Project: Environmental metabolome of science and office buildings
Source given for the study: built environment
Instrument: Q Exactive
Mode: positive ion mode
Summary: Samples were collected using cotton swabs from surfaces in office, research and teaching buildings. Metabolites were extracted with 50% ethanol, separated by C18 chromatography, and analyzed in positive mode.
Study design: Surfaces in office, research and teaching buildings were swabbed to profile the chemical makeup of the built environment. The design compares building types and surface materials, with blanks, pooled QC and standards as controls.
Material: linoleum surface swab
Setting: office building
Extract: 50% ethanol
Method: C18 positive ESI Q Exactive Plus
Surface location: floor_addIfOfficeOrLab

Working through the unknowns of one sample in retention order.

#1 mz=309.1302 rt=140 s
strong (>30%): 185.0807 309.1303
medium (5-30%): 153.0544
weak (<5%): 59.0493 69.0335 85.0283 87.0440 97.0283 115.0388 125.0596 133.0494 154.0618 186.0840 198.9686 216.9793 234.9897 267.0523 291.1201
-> Ion C14H22NaO6+, likely [M+Na]+ of C14H22O6; structure open.

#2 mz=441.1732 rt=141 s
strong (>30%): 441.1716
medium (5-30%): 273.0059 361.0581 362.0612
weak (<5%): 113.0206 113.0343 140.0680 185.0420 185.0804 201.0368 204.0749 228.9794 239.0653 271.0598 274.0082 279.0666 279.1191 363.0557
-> Composition C19H30NaO10+; not identified further. This scan alone may not settle the call.

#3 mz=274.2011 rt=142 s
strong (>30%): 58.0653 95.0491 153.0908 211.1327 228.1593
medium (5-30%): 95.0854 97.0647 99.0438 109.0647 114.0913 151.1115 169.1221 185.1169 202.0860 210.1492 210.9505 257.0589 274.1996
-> Losses from the precursor: C2H6O to 228.1593. Ion formula probably C14H28NO4+.

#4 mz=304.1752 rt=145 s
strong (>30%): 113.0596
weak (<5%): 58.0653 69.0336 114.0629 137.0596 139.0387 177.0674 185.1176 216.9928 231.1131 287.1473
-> [M+NH4]+ of C14H22O6, probably C=C(C)C(=O)OCCOCCOCCOC(=O)C(=C)C. Likely class: Carboxylic acids and derivatives.
Possible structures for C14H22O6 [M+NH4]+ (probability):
  C=C(C)C(=O)OCCOCCOCCOC(=O)C(=C)C 0.77
  other 0.23

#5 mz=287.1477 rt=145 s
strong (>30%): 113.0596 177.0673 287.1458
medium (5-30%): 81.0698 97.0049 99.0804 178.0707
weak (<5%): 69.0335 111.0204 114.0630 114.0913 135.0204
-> Low-mass fragments fit 113.0596 C6H9O2+, 99.0804 C6H11O+, 81.0698 C6H9+.

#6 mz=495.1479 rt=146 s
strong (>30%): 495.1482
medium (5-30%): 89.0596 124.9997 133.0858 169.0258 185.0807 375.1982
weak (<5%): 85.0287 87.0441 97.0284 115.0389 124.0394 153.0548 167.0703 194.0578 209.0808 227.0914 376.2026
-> Low-mass fragments fit 153.0548 C8H9O3+, 133.0858 C6H13O3+, 89.0596 C4H9O2+. Often a marker: 133.0858 (polyethylene glycol unit), 89.0596 (polyethylene glycol unit); isomers are possible.

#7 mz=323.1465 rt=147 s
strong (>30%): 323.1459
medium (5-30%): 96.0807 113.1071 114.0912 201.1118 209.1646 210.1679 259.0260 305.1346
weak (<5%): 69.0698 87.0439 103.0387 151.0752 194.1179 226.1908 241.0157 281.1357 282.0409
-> Ion C15H24NaO6+, likely [M+Na]+ of C15H24O6; structure open.

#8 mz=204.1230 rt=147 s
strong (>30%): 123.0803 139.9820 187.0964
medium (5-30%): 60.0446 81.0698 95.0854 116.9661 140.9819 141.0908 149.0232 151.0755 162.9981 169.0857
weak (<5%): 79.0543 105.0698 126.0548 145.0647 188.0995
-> Losses from the precursor: NH3 to 187.0964, H2O + NH3 to 169.0857. Ion C9H18NO4+, likely [M+NH4]+ of C9H14O4; structure open.
